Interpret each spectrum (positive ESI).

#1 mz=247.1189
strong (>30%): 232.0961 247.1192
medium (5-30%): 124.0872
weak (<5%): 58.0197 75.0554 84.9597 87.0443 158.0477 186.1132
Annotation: By mass alone: 87.0443 C4H7O2+, 75.0554 C2H7N2O+. Tentative formulas, best first: C12H15N4O2+ (score 0.43, explains 78%); C11H19O6+ (score 0.13, explains 61%). RT 1.7 min.

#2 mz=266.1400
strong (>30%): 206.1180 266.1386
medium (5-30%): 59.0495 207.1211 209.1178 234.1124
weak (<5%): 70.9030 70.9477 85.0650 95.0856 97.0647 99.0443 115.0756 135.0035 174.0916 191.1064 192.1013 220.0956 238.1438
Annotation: Ion formula probably C14H20NO4+. RT 1.7 min.
Fragment ions: 266.1386: C14H20NO4+ precursor; 238.1438: C13H20NO3+ loss of CO; 234.1124: C13H16NO3+ loss of CH4O; 220.0956: C12H14NO3+ loss of C2H6O; 209.1178: C12H17O3+ loss of C2H3NO; 206.1180: C12H16NO2+ loss of C2H4O2; 192.1013: C11H14NO2+ loss of C3H6O2; 191.1064: C12H15O2+ loss of C2H5NO2; 174.0916: C11H12NO+ loss of C3H8O3; 115.0756: C6H11O2+ loss of C8H9NO2; 99.0443: C5H7O2+ loss of C9H13NO2; 97.0647: C6H9O+ loss of C8H11NO3; 95.0856: C7H11+ loss of C7H9NO4; 85.0650: C5H9O+ loss of C9H11NO3; 59.0495: C3H7O+

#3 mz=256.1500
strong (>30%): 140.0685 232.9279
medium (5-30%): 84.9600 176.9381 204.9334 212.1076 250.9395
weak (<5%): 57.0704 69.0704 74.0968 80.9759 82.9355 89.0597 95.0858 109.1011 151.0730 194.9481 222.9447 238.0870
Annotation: Ion formula probably C11H23NNaO4+. This ion alone may not settle the call. Much of the strong signal is not assigned to this ion. RT 1.7 min.

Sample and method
Sample origin: Homo sapiens
Instrument: Q Exactive
Extract: ethanol-water (9:1)
Method: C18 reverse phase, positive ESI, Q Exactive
Run type: standard
Tags: SEED, untargeted metabolomics, fecal
